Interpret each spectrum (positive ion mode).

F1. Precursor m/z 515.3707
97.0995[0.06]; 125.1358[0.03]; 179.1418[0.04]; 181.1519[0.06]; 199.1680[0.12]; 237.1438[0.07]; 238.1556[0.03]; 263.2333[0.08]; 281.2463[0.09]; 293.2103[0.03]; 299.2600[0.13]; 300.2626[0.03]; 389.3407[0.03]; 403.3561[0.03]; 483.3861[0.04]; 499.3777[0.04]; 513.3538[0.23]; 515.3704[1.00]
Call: Best ion formula, uncertain: C30H52NaO5+. This ion alone may not settle the call. RT 10.3 min.

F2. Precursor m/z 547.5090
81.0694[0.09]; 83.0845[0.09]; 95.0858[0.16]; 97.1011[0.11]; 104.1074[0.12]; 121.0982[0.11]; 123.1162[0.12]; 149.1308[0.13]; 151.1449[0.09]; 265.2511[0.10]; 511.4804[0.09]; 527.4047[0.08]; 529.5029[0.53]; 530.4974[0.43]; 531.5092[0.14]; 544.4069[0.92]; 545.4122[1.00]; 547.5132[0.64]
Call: By mass alone: 123.1162 C9H15+, 97.1011 C7H13+, 95.0858 C7H11+, 83.0845 C6H11+, 81.0694 C6H9+. RT 10.3 min.

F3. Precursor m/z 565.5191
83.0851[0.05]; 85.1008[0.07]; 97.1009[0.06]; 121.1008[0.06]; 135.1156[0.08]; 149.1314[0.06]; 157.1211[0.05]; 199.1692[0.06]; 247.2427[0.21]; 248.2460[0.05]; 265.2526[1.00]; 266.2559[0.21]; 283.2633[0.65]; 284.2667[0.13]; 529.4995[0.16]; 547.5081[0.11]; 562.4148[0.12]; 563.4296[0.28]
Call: Best ion formula, uncertain: C36H69O4+. A better scan would help confirm this. RT 10.3 min.

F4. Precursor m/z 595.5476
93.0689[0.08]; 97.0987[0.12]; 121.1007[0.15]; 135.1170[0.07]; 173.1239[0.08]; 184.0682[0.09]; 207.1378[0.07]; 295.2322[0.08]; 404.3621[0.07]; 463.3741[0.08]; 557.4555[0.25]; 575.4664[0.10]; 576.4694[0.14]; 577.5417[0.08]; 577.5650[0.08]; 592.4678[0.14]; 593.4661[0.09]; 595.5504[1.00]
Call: By mass alone: 121.1007 C9H13+, 93.0689 C7H9+. RT 10.3 min.

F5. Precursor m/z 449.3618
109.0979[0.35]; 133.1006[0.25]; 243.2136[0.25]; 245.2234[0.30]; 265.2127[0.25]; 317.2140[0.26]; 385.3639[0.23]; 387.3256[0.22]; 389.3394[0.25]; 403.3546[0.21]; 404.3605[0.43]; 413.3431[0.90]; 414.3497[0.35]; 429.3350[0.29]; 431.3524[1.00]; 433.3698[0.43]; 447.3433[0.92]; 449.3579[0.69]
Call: The ion is C28H49O4+. RT 10.3 min.

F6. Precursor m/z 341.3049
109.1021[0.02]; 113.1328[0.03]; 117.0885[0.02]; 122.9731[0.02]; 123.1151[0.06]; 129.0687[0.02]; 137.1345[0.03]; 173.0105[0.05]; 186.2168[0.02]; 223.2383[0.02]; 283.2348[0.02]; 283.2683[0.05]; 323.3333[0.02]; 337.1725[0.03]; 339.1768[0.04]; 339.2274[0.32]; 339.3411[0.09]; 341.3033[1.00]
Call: The ion is C21H41O3+. A better scan would help confirm this. RT 10.4 min.

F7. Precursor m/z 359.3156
75.0438[0.06] = C3H7O2+; 81.0692[0.17] = C6H9+; 83.0851[0.08] = C6H11+; 85.0649[0.05] = C5H9O+; 85.1005[0.31] = C6H13+; 95.0861[0.20] = C7H11+; 97.1013[0.16] = C7H13+; 109.0998[0.12] = C8H13+; 111.1154[0.07] = C8H15+; 113.1324[0.04] = C8H17+; 123.1161[0.11] = C9H15+; 250.2475[0.04]; 267.2682[0.92] = C18H35O+ (loss of C3H8O3); 268.2719[0.15]; 285.2784[0.08] = C18H37O2+ (loss of C3H6O2); 341.3055[1.00]; 342.3079[0.29]; 359.3149[0.05] = C21H43O4+ precursor
Call: Probably MG 18:0, C21H42O4, as [M+H]+. RT 10.4 min.

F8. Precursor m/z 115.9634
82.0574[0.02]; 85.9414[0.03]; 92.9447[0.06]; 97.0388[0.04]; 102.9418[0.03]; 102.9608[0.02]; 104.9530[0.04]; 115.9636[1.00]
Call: Reads as inorganic or metal-containing ion. A better scan would help confirm this. RT 10.5 min.

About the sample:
Source: Homo sapiens
Acquired on: maXis 4G
Preparation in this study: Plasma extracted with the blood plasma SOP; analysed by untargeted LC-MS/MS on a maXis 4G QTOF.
Material: blood plasma
Clinical group: liver cirrhosis
Data set: Nobel twin study blood plasma
